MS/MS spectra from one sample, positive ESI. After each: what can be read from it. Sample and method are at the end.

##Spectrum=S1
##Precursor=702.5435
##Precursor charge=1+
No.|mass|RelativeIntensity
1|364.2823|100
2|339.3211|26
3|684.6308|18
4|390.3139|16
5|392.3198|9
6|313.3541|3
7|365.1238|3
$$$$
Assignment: Ion formula probably C39H77NO7P+. RT = 3588 s

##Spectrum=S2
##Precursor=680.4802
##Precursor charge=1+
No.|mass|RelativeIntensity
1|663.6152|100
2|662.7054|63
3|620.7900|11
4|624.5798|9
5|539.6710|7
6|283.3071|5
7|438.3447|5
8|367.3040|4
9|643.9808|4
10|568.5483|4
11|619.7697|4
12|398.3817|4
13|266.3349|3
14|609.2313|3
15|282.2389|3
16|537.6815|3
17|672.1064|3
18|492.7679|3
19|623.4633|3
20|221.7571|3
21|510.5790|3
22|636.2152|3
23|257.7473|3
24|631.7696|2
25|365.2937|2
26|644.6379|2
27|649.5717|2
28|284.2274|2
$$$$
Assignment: Ion formula probably C42H67NO4P+. Another ion of the same compound would help confirm this. Some main peaks are unassigned, so the spectrum may be mixed. RT = 3588 s

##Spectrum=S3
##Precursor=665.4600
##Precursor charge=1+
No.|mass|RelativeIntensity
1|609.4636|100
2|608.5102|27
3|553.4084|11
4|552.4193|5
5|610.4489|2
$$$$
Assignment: Ion formula C42H64O4P+; adduct and structure open. What was isolated is the M+2 isotope of that ion. RT = 3589 s

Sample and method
Source: Homo sapiens
Acquired on: LTQ Orbitrap Velos
Study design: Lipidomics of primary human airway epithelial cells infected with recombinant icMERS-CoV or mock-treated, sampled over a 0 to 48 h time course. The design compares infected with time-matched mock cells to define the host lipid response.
Sample metadata: extract: MPLEx chloroform/methanol, lipid phase; treatment: mock infection; material: primary human airway epithelial cells; method: lipidomics, positive mode, LC-MS/MS, LTQ Orbitrap Velos; time: 0 h
Title: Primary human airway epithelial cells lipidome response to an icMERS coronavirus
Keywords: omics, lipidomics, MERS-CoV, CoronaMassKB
